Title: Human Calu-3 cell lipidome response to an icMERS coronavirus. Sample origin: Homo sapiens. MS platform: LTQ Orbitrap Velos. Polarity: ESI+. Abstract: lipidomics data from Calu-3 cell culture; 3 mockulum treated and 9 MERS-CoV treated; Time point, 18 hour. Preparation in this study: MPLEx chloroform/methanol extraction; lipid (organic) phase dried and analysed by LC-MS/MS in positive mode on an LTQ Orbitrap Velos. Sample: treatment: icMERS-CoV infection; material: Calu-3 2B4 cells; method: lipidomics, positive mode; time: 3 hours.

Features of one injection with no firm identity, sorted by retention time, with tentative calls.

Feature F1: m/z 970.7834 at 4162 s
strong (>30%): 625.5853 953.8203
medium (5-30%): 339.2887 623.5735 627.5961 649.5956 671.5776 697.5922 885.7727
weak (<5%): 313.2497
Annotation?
Tentative composition C63H104NO6+.

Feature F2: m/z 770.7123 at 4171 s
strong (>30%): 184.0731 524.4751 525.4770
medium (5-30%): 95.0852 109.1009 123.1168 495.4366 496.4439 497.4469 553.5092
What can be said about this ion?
Fragments with one fitting formula: 123.1168 C9H15+, 109.1009 C8H13+, 95.0852 C7H11+.

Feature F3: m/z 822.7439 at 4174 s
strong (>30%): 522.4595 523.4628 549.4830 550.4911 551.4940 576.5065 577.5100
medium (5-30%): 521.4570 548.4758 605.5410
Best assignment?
Tentative composition C51H98NO6+. The selected precursor is its M+2 isotope peak.

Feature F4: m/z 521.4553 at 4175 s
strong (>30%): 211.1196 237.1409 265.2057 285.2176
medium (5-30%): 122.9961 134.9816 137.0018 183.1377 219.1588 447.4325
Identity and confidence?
Composition C33H61O4+; not identified further. This scan alone may not settle the call. Some main peaks are unassigned, so the spectrum may be mixed.

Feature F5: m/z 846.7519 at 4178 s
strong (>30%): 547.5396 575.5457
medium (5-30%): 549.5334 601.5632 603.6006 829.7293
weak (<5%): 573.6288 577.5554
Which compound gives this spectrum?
Composition C53H100NO6+; not identified further. This scan alone may not settle the call.

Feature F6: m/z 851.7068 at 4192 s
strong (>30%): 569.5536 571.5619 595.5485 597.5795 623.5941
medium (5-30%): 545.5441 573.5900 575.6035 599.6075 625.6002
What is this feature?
Tentative composition C53H96NaO6+. This scan alone may not settle the call.

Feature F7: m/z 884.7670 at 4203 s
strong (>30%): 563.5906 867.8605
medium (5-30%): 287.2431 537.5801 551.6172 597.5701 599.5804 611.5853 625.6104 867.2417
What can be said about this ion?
Tentative composition C56H102NO6+. This scan alone may not settle the call. Some main peaks are unassigned, so the spectrum may be mixed.

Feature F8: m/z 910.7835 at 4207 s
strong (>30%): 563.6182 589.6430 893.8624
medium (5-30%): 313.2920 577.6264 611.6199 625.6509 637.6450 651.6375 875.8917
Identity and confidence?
Tentative composition C58H104NO6+. Some main peaks are unassigned, so the spectrum may be mixed.

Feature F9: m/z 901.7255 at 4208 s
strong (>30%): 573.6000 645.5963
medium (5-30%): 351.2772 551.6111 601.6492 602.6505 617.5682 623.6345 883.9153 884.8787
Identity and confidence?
Tentative composition C57H98NaO6+.
Fragment ions: 623.6345: C41H83O3+; 617.5682: C37H77O6+; 551.6111: C38H79O+

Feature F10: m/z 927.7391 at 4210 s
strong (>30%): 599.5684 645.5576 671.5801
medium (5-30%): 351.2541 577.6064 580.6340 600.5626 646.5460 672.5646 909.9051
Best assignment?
Composition C59H100NaO6+; not identified further. This scan alone may not settle the call.

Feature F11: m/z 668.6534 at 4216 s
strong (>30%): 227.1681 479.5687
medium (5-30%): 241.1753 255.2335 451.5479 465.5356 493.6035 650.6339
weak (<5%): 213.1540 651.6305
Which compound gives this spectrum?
Tentative composition C42H86NO4+. This scan alone may not settle the call.

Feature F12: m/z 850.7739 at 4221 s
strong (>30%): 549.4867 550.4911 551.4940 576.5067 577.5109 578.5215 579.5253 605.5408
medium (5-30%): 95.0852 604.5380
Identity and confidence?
Tentative composition C53H102NO6+. The selected precursor is its M+2 isotope peak.

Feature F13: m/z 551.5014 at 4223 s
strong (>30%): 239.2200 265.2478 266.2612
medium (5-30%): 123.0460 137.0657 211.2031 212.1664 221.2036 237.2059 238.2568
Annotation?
Composition C35H67O4+; not identified further. This scan alone may not settle the call. Some main peaks are unassigned, so the spectrum may be mixed.

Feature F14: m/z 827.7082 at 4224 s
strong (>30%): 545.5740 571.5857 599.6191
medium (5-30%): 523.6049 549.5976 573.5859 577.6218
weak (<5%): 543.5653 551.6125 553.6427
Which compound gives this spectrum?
Composition C51H96NaO6+; not identified further. This scan alone may not settle the call.

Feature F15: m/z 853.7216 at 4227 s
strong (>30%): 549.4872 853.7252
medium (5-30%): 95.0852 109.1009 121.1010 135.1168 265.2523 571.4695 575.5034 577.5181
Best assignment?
Tentative composition C53H98NaO6+.
Fragment ions: 853.7252: precursor; 575.5034: C37H67O4+; 265.2523: C18H33O+; 135.1168: C10H15+; 121.1010: C9H13+; 109.1009: C8H13+; 95.0852: C7H11+
